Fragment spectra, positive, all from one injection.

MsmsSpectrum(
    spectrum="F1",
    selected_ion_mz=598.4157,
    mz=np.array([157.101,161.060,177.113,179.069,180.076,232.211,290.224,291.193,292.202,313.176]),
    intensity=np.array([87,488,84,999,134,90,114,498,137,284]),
    label=["C12H13+","C10H9O2+","","C10H11O3+","","","","C18H27O3+","","C20H25O3+"]
)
Tentatively Octinoxate, CCCCC(CC)COC(=O)C=Cc1ccc(OC)cc1 (C18H26O3, [2M+NH4]+). This ion alone may not settle the call. Confidence 0.65. It comes off at 7.2 min.

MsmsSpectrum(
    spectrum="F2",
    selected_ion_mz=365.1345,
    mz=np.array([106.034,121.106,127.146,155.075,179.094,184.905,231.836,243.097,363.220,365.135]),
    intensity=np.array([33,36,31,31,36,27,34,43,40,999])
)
Tentative composition C20H22NaO5+. This ion alone may not settle the call. It comes off at 9.8 min.

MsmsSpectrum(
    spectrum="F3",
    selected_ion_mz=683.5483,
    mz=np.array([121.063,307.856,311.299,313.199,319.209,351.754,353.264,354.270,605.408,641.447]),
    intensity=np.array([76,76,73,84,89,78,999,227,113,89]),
    label=["","","","","C16H31O6+","","","","",""]
)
Tentative composition C38H76NaO8+. This ion alone may not settle the call. Confidence 0.62. It comes off at 7.1 min.

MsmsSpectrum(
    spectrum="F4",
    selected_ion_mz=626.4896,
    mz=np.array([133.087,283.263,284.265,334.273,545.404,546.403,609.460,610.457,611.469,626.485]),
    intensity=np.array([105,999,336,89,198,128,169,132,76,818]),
    label=["C6H13O3+","C18H35O2+","","C21H36NO2+","C30H57O8+ (loss of C2H11NO2)","C29H56NO8+ (loss of C3H12O2)","C32H65O10+ (loss of NH3)","","","precursor"]
)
[M+NH4]+ of C32H64O10; a weak lead is CCCCCCCCCCCCCCCC(=O)OCCOCCOCCOCCOCCOCCOCCOCCO or something close to it. This scan alone may not settle the call. Confidence 0.59. It comes off at 7.6 min.
Candidates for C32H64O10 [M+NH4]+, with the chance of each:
- CCCCCCCCCCCCCCCC(=O)OCCOCCOCCOCCOCCOCCOCCOCCO: 0.59
- something else: 0.41

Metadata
Organism or sample type: Homo sapiens
Instrument: maXis
Material: skin swab
Data set: Topobiographical molecular analysis of human skin
